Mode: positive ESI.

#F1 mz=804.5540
86.0962|0.03 C5H12N+; 146.9812|0.05 C2H5NaO4P+; 599.5046|0.01; 621.4842|0.08; 745.4781|0.12 C41H71NaO8P+ (C3H9N lost); 746.4816|0.02; 804.5515|1.00 C44H80NNaO8P+ precursor.
Interpretation: C44H80NNaO8P+; most likely C44H80NO8P as [M+Na]+. No structure assigned. Class: Glycerophospholipids.

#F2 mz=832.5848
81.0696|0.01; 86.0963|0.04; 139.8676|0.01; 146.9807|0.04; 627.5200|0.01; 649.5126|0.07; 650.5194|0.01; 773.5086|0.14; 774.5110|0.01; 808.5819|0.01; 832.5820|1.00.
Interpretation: Mass differences fit C3H9N to 773.5086. Low-mass fragments fit 86.0963 C5H12N+. Commonly read as 86.0963 (leucine or isoleucine immonium), though other structures fit. No confident formula. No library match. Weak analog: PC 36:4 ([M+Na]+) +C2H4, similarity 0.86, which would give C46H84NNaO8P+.

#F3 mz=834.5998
86.0963|0.02 C5H12N+; 146.9815|0.04 C2H5NaO4P+; 184.0719|0.02; 629.5510|0.01; 651.5296|0.05; 652.5353|0.01; 775.5236|0.12 C43H77NaO8P+ (C3H9N lost); 776.5283|0.02; 834.5974|1.00 C46H86NNaO8P+ precursor.
Interpretation: Ion formula probably C46H86NNaO8P+. Class: Glycerophospholipids.

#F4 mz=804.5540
86.0962|0.03 C5H12N+; 146.9811|0.03 C2H5NaO4P+; 184.0731|0.04; 599.4973|0.01 C37H68NaO4+; 621.4838|0.06; 745.4770|0.14 C41H71NaO8P+ (C3H9N lost); 746.4783|0.01; 804.5515|1.00 C44H80NNaO8P+ precursor.
Interpretation: C44H80NNaO8P+; most likely C44H80NO8P as [M+Na]+. No structure assigned. Class: Glycerophospholipids.

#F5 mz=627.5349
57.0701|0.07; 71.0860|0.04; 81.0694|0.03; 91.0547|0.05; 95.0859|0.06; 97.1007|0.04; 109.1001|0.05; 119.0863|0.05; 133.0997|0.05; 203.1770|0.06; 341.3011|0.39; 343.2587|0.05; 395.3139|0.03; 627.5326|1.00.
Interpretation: Low-mass fragments fit 97.1007 C7H13+, 95.0859 C7H11+, 91.0547 C7H7+, 81.0694 C6H9+, 71.0860 C5H11+, 57.0701 C4H9+. No confident formula. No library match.

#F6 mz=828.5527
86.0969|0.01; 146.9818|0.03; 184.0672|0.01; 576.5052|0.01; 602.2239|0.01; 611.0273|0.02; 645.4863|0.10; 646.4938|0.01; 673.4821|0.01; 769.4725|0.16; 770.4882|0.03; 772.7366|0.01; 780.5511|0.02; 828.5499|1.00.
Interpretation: Ion formula probably C46H80NNaO8P+.

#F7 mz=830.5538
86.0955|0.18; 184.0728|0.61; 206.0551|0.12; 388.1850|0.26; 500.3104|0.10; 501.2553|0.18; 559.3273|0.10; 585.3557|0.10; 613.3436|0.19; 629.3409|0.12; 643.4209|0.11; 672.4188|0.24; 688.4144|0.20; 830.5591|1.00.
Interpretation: Low-mass fragments fit 86.0955 C5H12N+. No confident formula. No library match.

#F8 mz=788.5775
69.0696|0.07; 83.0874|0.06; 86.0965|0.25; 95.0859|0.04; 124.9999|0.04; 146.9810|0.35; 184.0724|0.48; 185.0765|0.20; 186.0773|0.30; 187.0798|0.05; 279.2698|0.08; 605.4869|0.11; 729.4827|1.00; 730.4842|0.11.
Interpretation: Low-mass fragments fit 86.0965 C5H12N+, 69.0696 C5H9+. No confident formula. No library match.

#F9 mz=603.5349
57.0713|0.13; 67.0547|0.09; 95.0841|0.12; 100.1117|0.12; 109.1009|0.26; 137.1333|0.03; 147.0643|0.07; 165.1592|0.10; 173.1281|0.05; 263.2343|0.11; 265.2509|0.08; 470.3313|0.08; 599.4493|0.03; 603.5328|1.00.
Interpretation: Ion formula probably C39H71O4+.

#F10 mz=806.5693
86.0964|0.03 C5H12N+; 146.9810|0.05 C2H5NaO4P+; 184.0712|0.02; 491.2508|0.01 C25H41NaO6P+; 601.5202|0.02; 623.5004|0.08; 747.4907|0.13 C41H73NaO8P+ (C3H9N lost); 748.4929|0.01; 806.5659|1.00 C44H82NNaO8P+ precursor.
Interpretation: Probably PC 36:3, C44H82NO8P, as [M+Na]+.

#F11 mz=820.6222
184.0727|0.92 C5H15NO4P+; 820.6215|1.00 C48H87NO7P+ precursor.
Interpretation: C48H87NO7P+; most likely C48H86NO7P as [M+H]+. No structure assigned. Class: Glycerophospholipids.

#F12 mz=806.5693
71.0730|0.01; 81.0702|0.01 C6H9+; 86.0961|0.05 C5H12N+; 146.9812|0.04 C2H5NaO4P+; 184.0728|0.01; 601.5146|0.02 C37H70NaO4+; 623.4972|0.07; 624.5021|0.01; 747.4929|0.12 C41H73NaO8P+ (C3H9N lost); 748.4981|0.01; 806.5668|1.00 C44H82NNaO8P+ precursor.
Interpretation: Probably PC 36:3, C44H82NO8P, as [M+Na]+.

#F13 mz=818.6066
184.0726|0.90 C5H15NO4P+; 759.5258|0.05; 818.6035|1.00 C48H85NO7P+ precursor.
Interpretation: C48H85NO7P+; most likely C48H84NO7P as [M+H]+. No structure assigned. Class: Glycerophospholipids.

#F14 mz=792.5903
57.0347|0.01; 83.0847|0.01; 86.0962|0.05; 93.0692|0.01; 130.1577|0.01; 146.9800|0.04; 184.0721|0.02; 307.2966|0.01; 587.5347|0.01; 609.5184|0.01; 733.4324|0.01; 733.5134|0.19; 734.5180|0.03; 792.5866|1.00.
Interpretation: Mass differences fit C3H9N to 733.5134. Low-mass fragments fit 86.0962 C5H12N+. No confident formula. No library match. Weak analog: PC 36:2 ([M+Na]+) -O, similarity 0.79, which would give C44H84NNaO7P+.

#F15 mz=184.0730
45.0345|0.36; 60.0788|0.22; 86.0956|1.00 C5H12N+ (H3PO4 lost); 86.9504|0.08; 98.9831|0.37 H4O4P+ (C5H11N lost); 124.9989|0.75 C2H6O4P+ (C3H9N lost); 166.0645|0.25; 166.0920|0.05; 184.0733|0.10 C5H15NO4P+ precursor.
Interpretation: Ion formula probably C5H15NO4P+. This spectrum alone may not be enough to confirm it.

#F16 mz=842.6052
57.0339|0.01; 57.0694|0.01 C4H9+; 85.1019|0.01; 86.0966|0.05 C5H12N+; 146.9788|0.01; 184.0722|0.03; 186.0739|0.01; 659.5338|0.03; 783.5283|0.22 C45H77NaO7P+ (C3H9N lost); 784.5303|0.03; 842.6029|1.00 C48H86NNaO7P+ precursor.
Interpretation: C48H86NNaO7P+; most likely C48H86NO7P as [M+Na]+. No structure assigned. Class: Glycerophospholipids.

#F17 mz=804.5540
86.0959|0.03 C5H12N+; 146.9810|0.04 C2H5NaO4P+; 184.0729|0.01; 313.2741|0.01; 570.5026|0.01; 599.4991|0.01 C37H68NaO4+; 621.4839|0.08; 745.4760|0.16 C41H71NaO8P+ (C3H9N lost); 746.4767|0.02; 753.5839|0.01; 780.5495|0.01; 804.5509|1.00 C44H80NNaO8P+ precursor.
Interpretation: C44H80NNaO8P+; most likely C44H80NO8P as [M+Na]+. No structure assigned. Class: Glycerophospholipids.

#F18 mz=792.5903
184.0726|1.00 C5H15NO4P+; 792.5886|0.83 C46H83NO7P+ precursor.
Interpretation: Probably PC O-38:6, C46H82NO7P, as [M+H]+.

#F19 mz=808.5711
59.0731|0.18; 86.0963|0.03; 184.0725|1.00 C5H15NO4P+; 185.0757|0.04; 222.0881|0.06 C8H17NO4P+; 341.1230|0.06 C16H21O8+; 537.3417|0.17; 550.3478|0.04; 621.4349|0.10; 649.4286|0.09; 650.4373|0.27 C33H65NO9P+ (C9H18O2 lost); 666.4289|0.06; 808.5698|0.50 C42H83NO11P+ precursor.
Interpretation: Ion formula probably C42H83NO11P+.
Structure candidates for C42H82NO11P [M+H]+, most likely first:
0.33 CCCCCCCCCCCCCCCC(=O)OCC(COP(=O)([O-])OCC[N+](C)(C)C)OC(=O)CCCCCCCC1OOC(CCCCCCCC)O1
0.03 CCCCCCCCCCCCCCCC(=O)OCC(COP(=O)(O)OCCN(C)CC)OC(=O)CCCCCCCC1OOC(CCCCCCCC)O1
0.64 other

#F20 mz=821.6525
86.0963|0.03 C5H12N+; 146.9816|0.01 C2H5NaO4P+; 184.0726|0.02; 638.5845|0.05; 762.5770|0.15 C43H82NNaO6P+ (C3H9N lost); 763.5813|0.02; 821.6519|1.00 C46H91N2NaO6P+ precursor.
Interpretation: Probably SM 41:2;O2, C46H91N2O6P, as [M+Na]+.

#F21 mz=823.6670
86.0965|0.03 C5H12N+; 146.9820|0.01 C2H5NaO4P+; 640.5997|0.04; 764.5919|0.15 C43H84NNaO6P+ (C3H9N lost); 765.5944|0.02; 823.6674|1.00 C46H93N2NaO6P+ precursor.
Interpretation: C46H93N2NaO6P+; most likely C46H93N2O6P as [M+Na]+. No structure assigned.

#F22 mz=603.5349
43.0546|0.03 C3H7+; 55.0554|0.04; 67.0550|0.13 C5H7+; 71.0852|0.03 C5H11+; 81.0701|0.10 C6H9+; 83.0841|0.04; 95.0853|0.07 C7H11+; 97.1012|0.04 C7H13+; 98.1041|0.03; 109.1010|0.08 C8H13+; 135.1149|0.03; 137.1324|0.03 C10H17+; 341.2997|0.05; 603.5338|1.00 C39H71O4+ precursor.
Interpretation: Ion formula probably C39H71O4+.

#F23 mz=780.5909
44.0502|0.08 C2H6N+; 118.1221|0.03; 307.2992|0.04; 389.3033|1.00 C25H41O3+; 390.3083|0.08; 392.2915|0.44 C20H43NO4P+; 393.2940|0.05; 512.3148|0.04; 639.5684|0.15 C43H75O3+ (C2H8NO4P lost).
Interpretation: A weak lead: PE O-40:5, C45H82NO7P, [M+H]+.

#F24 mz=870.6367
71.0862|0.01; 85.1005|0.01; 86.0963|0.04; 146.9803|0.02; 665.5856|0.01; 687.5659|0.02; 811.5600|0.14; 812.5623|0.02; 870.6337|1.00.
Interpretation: Mass differences fit C3H9N to 811.5600. Low-mass fragments fit 86.0963 C5H12N+, 85.1005 C6H13+. Commonly read as 86.0963 (leucine or isoleucine immonium), though other structures fit. No confident formula. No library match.

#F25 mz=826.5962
86.0966|0.06 C5H12N+; 184.0724|0.99 C5H15NO4P+; 524.3691|0.05 C26H55NO7P+; 643.4684|0.07 C36H68O7P+ (C10H17NO2 lost); 767.4600|0.15; 768.4608|0.03; 808.5834|1.00 C46H83NO8P+ (H2O lost); 809.5887|0.09; 826.5861|0.41 C46H85NO9P+ precursor.
Interpretation: C46H85NO9P+; most likely C46H84NO9P as [M+H]+. No structure assigned. Class: Glycerophospholipids.

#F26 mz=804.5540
71.0715|0.01; 86.0957|0.05 C5H12N+; 119.0838|0.01; 146.9819|0.02 C2H5NaO4P+; 478.3237|0.02 C22H50NNaO6P+; 621.4854|0.10; 745.4758|0.15 C41H71NaO8P+ (C3H9N lost); 746.4816|0.02; 804.5494|1.00 C44H80NNaO8P+ precursor.
Interpretation: C44H80NNaO8P+; most likely C44H80NO8P as [M+Na]+. No structure assigned. Class: Glycerophospholipids.

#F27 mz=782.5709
86.0960|0.03 C5H12N+; 146.9808|0.06 C2H5NaO4P+; 184.0754|0.01 C12H10NO+; 441.2339|0.01; 526.3234|0.01 C26H50NNaO6P+; 577.5177|0.03; 599.5027|0.09 C39H67O4+ (C3H15NNaO4P lost); 723.4933|0.15 C39H73NaO8P+ (C3H9N lost); 724.4965|0.02; 782.5668|1.00 C42H82NNaO8P+ precursor.
Interpretation: Probably PC 34:1, C42H82NO8P, as [M+Na]+.

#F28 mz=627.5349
57.0701|0.08 C4H9+; 69.0698|0.04 C5H9+; 71.0864|0.05; 81.0703|0.04 C6H9+; 91.0543|0.07 C7H7+; 95.0864|0.05; 119.0858|0.04 C9H11+; 203.1792|0.12 C15H23+; 267.2661|0.05; 269.2259|0.05 C20H29+; 341.3032|0.47 C21H41O3+; 395.3139|0.04 C24H43O4+; 592.5399|0.06; 627.5323|1.00 C41H71O4+ precursor.
Interpretation: Ion formula probably C41H71O4+. Class: Glycerolipids.

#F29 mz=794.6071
57.0684|0.01; 85.1013|0.02 C6H13+; 86.0958|0.07 C5H12N+; 97.1009|0.01 C7H13+; 130.1561|0.02; 146.9801|0.02; 184.0722|0.07; 589.5494|0.01; 592.2793|0.01; 609.5132|0.01; 735.4306|0.01; 735.5287|0.24 C41H77NaO7P+ (C3H9N lost); 736.5376|0.04; 794.6027|1.00 C44H86NNaO7P+ precursor.
Interpretation: C44H86NNaO7P+; most likely C44H86NO7P as [M+Na]+. No structure assigned. Class: Glycerophospholipids.

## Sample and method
Sample origin: Homo sapiens
MS platform: 6545 Q-TOF LC/MS
Study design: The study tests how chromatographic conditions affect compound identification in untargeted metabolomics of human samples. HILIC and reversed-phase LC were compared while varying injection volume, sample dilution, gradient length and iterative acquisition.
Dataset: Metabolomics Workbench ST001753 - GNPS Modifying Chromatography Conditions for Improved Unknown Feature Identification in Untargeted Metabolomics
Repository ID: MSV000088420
